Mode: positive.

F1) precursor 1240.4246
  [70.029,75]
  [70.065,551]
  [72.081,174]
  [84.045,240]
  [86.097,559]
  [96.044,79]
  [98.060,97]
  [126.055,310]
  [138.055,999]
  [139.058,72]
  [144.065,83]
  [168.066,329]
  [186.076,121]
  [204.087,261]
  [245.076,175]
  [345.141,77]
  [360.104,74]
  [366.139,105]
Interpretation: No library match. No confident formula. By mass alone: 168.066 C8H10NO3+, 144.065 C6H10NO3+, 138.055 C7H8NO2+, 126.055 C6H8NO2+, 98.060 C5H8NO+, 96.044 C5H6NO+, 86.097 C5H12N+, 84.045 C4H6NO+, 72.081 C4H10N+, 70.065 C4H8N+, 70.029 C3H4NO+. Elutes at 152 s.

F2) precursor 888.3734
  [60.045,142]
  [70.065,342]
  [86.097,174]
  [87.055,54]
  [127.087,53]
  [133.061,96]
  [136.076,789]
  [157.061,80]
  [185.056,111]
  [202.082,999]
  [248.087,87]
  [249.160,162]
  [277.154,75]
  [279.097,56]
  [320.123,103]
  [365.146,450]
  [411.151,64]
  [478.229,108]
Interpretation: Ion C39H54N9O15+, likely [M+H]+ of C39H53N9O15; structure open. Elutes at 154 s.
Peak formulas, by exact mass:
  60.045 = C2H6NO+
  70.065 = C4H8N+
  86.097 = C5H12N+
  87.055 = C3H7N2O+
  127.087 = C6H11N2O+
  133.061 = C4H9N2O3+
  136.076 = C8H10NO+
  157.061 = C6H9N2O3+
  185.056 = C7H9N2O4+
  202.082 = C7H12N3O4+
  248.087 = C8H14N3O6+
  249.160 = C14H21N2O2+
  277.154 = C15H21N2O3+
  279.097 = C13H15N2O5+
  320.123 = C15H18N3O5+

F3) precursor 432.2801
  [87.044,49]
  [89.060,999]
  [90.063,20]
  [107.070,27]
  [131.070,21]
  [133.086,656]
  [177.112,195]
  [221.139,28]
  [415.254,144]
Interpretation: [M+NH4]+ of C18H38O10, probably Nonaethylene glycol, OCCOCCOCCOCCOCCOCCOCCOCCOCCO. Class: Organooxygen compounds. Elutes at 156 s.
Ranked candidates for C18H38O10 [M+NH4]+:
  0.88 Nonaethylene glycol, OCCOCCOCCOCCOCCOCCOCCOCCOCCO
  0.12 none of these
Peak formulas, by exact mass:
  87.044 = C4H7O2+
  89.060 = C4H9O2+
  133.086 = C6H13O3+
  177.112 = C8H17O4+
  415.254 = C18H39O10+

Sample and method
Organism: Homo sapiens
MS platform: Q Exactive
Preparation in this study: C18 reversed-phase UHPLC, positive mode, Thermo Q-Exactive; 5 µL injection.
Time: 16:00
Method: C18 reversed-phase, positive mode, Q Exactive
Dataset: SEED - - part 1 Jan 2018
Accession: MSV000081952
